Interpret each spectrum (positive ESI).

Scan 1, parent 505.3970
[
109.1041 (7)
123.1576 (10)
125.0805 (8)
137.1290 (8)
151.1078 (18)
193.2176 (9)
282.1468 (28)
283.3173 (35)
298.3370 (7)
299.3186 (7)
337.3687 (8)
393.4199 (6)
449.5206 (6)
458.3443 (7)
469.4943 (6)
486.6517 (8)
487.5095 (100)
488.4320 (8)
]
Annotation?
Likely siloxane background ion. This scan alone may not settle the call. tR 3884 s.

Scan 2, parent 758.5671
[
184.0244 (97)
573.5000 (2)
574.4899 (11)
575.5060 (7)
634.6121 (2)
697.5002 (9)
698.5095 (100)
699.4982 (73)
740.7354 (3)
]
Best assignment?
Tentative composition C42H81NO8P+. This scan alone may not settle the call. tR 3335 s.

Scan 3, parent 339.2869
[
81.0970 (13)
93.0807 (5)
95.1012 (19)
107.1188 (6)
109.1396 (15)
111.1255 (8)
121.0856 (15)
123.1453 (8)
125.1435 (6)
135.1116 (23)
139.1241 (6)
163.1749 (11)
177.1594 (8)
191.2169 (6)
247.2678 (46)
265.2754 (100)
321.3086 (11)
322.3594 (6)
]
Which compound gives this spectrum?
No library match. No formula scored well. By mass alone: 135.1116 C5H15N2O2+, 121.0856 C5H13O3+. tR 3871 s.

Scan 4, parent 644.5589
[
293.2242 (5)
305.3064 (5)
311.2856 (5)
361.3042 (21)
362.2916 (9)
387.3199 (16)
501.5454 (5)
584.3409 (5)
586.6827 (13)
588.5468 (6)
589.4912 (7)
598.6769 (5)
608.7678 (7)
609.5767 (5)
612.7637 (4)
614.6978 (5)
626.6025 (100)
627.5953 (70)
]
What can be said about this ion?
Tentative composition C41H74NO4+. This scan alone may not settle the call. tR 3743 s.

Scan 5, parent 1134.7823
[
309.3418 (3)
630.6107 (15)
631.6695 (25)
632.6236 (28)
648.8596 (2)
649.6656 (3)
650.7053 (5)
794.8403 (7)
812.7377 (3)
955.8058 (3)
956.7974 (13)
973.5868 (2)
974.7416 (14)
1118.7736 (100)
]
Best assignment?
Tentative composition C60H112NO18+. tR 3592 s.

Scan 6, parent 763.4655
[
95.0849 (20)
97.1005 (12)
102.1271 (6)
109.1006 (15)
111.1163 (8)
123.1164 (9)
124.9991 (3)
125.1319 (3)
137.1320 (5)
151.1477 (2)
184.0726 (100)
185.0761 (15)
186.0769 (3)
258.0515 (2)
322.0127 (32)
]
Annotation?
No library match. No formula scored well. By mass alone: 123.1164 C9H15+, 111.1163 C8H15+, 109.1006 C8H13+, 102.1271 C6H16N+, 97.1005 C7H13+, 95.0849 C7H11+. tR 3845 s.

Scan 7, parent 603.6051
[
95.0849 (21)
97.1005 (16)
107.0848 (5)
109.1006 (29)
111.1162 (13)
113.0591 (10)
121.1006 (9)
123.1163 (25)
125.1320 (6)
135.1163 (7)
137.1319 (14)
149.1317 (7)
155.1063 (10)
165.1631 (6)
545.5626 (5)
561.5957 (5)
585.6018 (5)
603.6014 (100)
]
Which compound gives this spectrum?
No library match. Tentative formulas, best first: C41H79O2+ 0.85. If C41H79O2+: peaks explained: 561.5957 C39H77O+, 545.5626 C38H73O+, 165.1631 C12H21+, 155.1063 C9H15O2+, 149.1317 C11H17+, 137.1319 C10H17+, 135.1163 C10H15+, 125.1320 C9H17+, 123.1163 C9H15+, 121.1006 C9H13+, 113.0591 C6H9O2+, 111.1162 C8H15+, 109.1006 C8H13+, 107.0848 C8H11+, 97.1005 C7H13+, 95.0849 C7H11+. Losses from the precursor: C2H2O to 561.5957. tR 3958 s.

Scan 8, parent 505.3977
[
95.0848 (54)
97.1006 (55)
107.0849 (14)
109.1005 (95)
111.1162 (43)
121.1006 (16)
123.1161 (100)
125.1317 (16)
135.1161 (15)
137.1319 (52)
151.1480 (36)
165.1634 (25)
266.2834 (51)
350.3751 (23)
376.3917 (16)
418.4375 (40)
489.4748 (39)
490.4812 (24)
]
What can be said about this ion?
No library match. Tentative formulas, best first: C30H53N2O4+ 0.40. By mass alone: 165.1634 C12H21+, 151.1480 C11H19+, 137.1319 C10H17+, 135.1161 C10H15+, 125.1317 C9H17+, 123.1161 C9H15+, 121.1006 C9H13+, 111.1162 C8H15+, 109.1005 C8H13+, 107.0849 C8H11+, 97.1006 C7H13+, 95.0848 C7H11+. tR 3455 s.

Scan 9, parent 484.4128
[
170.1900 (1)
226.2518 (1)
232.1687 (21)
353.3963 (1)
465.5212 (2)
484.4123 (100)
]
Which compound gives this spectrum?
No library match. Tentative formulas, best first: C32H54NO2+ 0.83. The first would be C32H53NO2 as [M+H]+. tR 3854 s.

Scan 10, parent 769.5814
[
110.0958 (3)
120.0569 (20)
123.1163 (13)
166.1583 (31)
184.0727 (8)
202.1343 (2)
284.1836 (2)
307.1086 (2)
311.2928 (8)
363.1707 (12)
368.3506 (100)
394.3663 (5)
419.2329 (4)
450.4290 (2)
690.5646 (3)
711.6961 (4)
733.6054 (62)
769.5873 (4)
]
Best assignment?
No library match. No formula scored well. Losses from the precursor: HCl to 733.6054. By mass alone: 166.1583 C11H20N+, 123.1163 C9H15+. tR 3879 s.

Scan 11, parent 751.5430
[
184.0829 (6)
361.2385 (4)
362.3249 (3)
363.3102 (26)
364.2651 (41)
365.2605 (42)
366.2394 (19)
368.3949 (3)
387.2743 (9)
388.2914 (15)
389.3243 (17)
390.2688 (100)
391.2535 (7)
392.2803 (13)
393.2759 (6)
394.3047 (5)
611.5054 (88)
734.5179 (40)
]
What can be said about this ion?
Tentative composition C43H77NO7P+. The selected precursor is its M+1 isotope peak. tR 3439 s.

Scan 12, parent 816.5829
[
184.0448 (29)
368.4117 (3)
550.3592 (4) (C29H54NNaO5P+)
629.6443 (2)
631.5978 (100)
675.5897 (17)
]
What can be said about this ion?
Tentative composition C46H84NNaO7P+. Another ion of the same compound would help confirm this. tR 3285 s.

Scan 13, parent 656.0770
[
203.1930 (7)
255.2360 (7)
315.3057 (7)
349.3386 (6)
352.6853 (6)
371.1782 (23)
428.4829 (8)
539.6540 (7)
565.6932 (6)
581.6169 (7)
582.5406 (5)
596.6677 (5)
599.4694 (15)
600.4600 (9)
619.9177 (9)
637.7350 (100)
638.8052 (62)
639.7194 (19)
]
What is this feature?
Likely inorganic or metal-containing ion. tR 3581 s.

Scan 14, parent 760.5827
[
184.0284 (100) (C8H9O3P+•)
619.7875 (8)
741.8304 (5)
742.8546 (11)
]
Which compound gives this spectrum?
Tentative composition C42H83NO8P+. This scan alone may not settle the call. tR 3782 s.

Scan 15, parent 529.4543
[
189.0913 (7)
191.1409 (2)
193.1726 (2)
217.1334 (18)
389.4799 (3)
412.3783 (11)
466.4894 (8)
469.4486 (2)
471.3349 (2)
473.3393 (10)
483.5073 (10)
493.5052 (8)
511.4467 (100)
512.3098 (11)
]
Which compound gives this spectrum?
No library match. Tentative formulas, best first: C30H61N2O5+ 0.82. The first would be C30H60N2O5 as [M+H]+. If C30H61N2O5+: main product ions: 511.4467 C30H59N2O4+, 412.3783 C25H50NO3+, 217.1334 C13H17N2O+. tR 3271 s.

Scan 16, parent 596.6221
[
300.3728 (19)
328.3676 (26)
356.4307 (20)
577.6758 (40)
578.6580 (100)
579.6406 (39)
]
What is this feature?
Likely inorganic or metal-containing ion. tR 3915 s.

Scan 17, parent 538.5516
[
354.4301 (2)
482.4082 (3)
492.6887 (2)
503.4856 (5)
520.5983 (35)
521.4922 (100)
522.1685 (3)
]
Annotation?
Tentative composition C35H72NO2+. This scan alone may not settle the call. tR 3249 s.

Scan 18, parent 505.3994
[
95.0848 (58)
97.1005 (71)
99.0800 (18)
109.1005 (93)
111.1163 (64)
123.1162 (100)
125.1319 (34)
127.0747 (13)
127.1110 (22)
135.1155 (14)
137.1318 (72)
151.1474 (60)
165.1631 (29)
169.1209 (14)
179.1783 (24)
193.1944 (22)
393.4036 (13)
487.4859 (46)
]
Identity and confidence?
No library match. Tentative formulas, best first: C35H53O2+ 0.33. By mass alone: 165.1631 C12H21+, 151.1474 C11H19+, 137.1318 C10H17+, 135.1155 C10H15+, 127.0747 C7H11O2+, 125.1319 C9H17+, 123.1162 C9H15+, 111.1163 C8H15+, 109.1005 C8H13+, 99.0800 C6H11O+, 97.1005 C7H13+, 95.0848 C7H11+. tR 3632 s.

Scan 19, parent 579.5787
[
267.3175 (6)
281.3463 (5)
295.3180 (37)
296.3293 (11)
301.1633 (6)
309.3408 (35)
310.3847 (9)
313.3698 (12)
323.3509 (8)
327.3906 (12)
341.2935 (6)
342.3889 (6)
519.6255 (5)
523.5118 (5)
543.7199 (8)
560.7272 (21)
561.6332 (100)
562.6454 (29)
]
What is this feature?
Tentative composition C37H75N2O2+. This scan alone may not settle the call. tR 3763 s.

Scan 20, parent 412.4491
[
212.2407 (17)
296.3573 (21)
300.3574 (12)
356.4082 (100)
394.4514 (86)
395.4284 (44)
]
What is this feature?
Tentative composition C27H58NO+. tR 3296 s.

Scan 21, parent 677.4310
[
147.0800 (3)
203.1423 (4) (C14H19O+)
359.1392 (2)
415.2016 (22) (C24H32O4P+)
471.2638 (17) (C28H40O4P+)
491.2323 (6) (C30H36O4P+)
495.2633 (3)
509.2425 (7) (C30H38O5P+)
547.2947 (14) (C34H44O4P+)
551.3267 (5) (C34H48O4P+)
565.3054 (62) (C34H46O5P+)
603.3569 (20) (C38H52O4P+)
621.3676 (100) (C38H54O5P+)
659.4192 (21) (C42H60O4P+)
677.4297 (54) (C42H62O5P+ precursor)
]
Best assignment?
Tentative composition C42H62O5P+. tR 3184 s.

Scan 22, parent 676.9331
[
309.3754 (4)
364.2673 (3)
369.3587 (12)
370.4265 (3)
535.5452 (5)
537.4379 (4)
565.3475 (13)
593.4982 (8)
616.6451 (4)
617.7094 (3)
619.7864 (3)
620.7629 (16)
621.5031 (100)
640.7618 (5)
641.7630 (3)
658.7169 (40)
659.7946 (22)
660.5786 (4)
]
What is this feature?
Likely inorganic or metal-containing ion. tR 3424 s.

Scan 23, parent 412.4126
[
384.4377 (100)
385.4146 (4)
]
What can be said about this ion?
Tentative composition C26H54NO2+. Some main peaks are unassigned, so the spectrum may be mixed. tR 3683 s.

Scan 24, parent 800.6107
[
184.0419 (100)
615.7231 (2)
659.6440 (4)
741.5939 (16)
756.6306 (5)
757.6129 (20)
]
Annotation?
Tentative composition C45H87NO8P+. This scan alone may not settle the call. tR 3511 s.

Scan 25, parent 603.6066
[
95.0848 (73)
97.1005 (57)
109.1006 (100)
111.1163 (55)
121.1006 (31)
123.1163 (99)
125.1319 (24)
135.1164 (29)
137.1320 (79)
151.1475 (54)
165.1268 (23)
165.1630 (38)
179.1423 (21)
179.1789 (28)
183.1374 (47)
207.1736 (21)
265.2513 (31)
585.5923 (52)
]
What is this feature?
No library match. Tentative formulas, best first: C41H79O2+ 0.86. If C41H79O2+: fragments: 585.5923 C41H77O+, 265.2513 C18H33O+, 207.1736 C14H23O+, 183.1374 C11H19O2+, 179.1789 C13H23+, 179.1423 C12H19O+, 165.1630 C12H21+, 165.1268 C11H17O+, 151.1475 C11H19+, 137.1320 C10H17+, 135.1164 C10H15+, 125.1319 C9H17+, 123.1163 C9H15+, 121.1006 C9H13+, 111.1163 C8H15+, 109.1006 C8H13+, 97.1005 C7H13+, 95.0848 C7H11+. tR 4021 s.

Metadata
Organism: Homo sapiens
Instrument: LTQ Orbitrap Velos
Study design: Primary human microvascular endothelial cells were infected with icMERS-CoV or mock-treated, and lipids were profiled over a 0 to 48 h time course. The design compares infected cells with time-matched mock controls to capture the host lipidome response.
Treatment: icMERS-CoV infection
Time: 48 h
Extract: MPLEx chloroform phase (lipids)
Method: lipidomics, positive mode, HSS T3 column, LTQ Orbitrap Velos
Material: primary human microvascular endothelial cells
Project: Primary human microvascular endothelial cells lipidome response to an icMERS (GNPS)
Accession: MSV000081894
